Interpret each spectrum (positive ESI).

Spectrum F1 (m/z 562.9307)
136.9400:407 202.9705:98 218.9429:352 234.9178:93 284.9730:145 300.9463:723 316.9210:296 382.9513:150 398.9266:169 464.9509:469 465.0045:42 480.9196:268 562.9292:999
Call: Reads as inorganic or metal-containing ion. RT = 0.4 min

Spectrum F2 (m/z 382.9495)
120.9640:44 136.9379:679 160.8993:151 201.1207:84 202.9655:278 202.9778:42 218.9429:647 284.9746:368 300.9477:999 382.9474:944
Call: Reads as inorganic or metal-containing ion. RT = 0.5 min

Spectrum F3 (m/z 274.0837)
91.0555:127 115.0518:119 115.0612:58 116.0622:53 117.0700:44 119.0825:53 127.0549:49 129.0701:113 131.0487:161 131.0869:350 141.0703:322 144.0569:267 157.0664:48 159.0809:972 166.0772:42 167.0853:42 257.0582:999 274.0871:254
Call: Ion formula probably C11H17NO5P+. RT = 0.5 min.
Peak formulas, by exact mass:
274.0871 C11H17NO5P+ precursor
257.0582 C11H14O5P+ (loss of NH3)
141.0703 C11H9+ (loss of H8NO5P)
131.0487 C9H7O+ (loss of C2H10NO4P)
129.0701 C10H9+ (loss of CH8NO5P)
127.0549 C10H7+ (loss of CH10NO5P)
117.0700 C9H9+ (loss of C2H8NO5P)

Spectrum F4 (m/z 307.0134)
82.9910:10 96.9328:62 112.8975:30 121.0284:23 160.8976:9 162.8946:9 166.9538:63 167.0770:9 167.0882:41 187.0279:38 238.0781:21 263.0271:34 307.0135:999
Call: Ion formula probably C15H9NaO4P+. RT = 0.4 min

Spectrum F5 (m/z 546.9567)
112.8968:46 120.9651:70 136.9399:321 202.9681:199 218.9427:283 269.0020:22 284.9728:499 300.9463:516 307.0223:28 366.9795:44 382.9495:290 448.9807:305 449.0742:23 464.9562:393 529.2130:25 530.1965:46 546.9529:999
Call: Reads as inorganic or metal-containing ion. RT = 0.4 min

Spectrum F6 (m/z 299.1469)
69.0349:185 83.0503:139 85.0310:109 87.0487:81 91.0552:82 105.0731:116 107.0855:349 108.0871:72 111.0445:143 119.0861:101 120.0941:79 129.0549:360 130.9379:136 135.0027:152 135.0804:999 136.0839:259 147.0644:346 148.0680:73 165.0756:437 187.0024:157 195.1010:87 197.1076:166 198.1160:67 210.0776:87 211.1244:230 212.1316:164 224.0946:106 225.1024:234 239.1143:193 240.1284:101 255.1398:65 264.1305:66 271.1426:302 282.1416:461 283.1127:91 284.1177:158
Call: Fragments with one fitting formula: 119.0861 C9H11+, 107.0855 C8H11+, 91.0552 C7H7+, 83.0503 C5H7O+. RT = 0.4 min

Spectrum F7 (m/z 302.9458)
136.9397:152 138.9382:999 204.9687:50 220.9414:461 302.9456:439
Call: Reads as inorganic or metal-containing ion. RT = 0.4 min

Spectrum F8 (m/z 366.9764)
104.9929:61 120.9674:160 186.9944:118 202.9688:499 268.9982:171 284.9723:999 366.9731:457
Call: Reads as inorganic or metal-containing ion. RT = 0.4 min

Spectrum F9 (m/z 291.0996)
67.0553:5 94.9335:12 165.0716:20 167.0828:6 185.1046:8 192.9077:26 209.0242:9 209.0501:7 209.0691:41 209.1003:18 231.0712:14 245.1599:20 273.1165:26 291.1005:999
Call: Ion formula probably C17H16NaO3+. This ion alone may not settle the call. RT = 0.4 min

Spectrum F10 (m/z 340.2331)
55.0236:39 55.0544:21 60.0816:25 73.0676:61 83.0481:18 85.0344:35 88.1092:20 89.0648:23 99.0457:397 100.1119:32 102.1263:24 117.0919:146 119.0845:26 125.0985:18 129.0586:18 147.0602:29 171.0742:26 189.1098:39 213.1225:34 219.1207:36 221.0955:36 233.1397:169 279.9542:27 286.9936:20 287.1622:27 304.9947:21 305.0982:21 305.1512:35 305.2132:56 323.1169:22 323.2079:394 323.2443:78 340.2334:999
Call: Losses from the precursor: NH3 to 323.2079. Fragments with one fitting formula: 117.0919 C6H13O2+, 100.1119 C6H14N+, 60.0816 C3H10N+, 55.0544 C4H7+. RT = 0.5 min

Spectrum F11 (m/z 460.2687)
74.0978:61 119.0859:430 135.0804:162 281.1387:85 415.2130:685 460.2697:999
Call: Ion formula probably C26H38NO6+. RT = 0.5 min.
Peak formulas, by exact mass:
460.2697 C26H38NO6+ precursor
415.2130 C24H31O6+ (loss of C2H7N)
281.1387 C15H21O5+ (loss of C11H17NO)
135.0804 C9H11O+
119.0859 C9H11+

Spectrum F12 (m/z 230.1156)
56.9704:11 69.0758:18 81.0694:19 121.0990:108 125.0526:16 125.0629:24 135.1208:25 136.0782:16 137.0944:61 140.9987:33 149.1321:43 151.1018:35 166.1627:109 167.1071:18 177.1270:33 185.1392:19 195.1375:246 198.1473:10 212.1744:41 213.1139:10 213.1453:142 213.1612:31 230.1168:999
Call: Ion formula probably C9H21KNO3+. This ion alone may not settle the call. RT = 0.4 min

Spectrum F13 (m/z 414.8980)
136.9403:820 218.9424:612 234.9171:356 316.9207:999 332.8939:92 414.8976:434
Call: Reads as inorganic or metal-containing ion. RT = 0.4 min

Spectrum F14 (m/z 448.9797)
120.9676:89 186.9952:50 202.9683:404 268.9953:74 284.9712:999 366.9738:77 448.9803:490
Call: Reads as inorganic or metal-containing ion. RT = 0.4 min

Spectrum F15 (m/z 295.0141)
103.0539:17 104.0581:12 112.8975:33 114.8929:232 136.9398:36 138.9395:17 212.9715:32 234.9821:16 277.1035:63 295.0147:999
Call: Reads as inorganic or metal-containing ion. RT = 0.4 min

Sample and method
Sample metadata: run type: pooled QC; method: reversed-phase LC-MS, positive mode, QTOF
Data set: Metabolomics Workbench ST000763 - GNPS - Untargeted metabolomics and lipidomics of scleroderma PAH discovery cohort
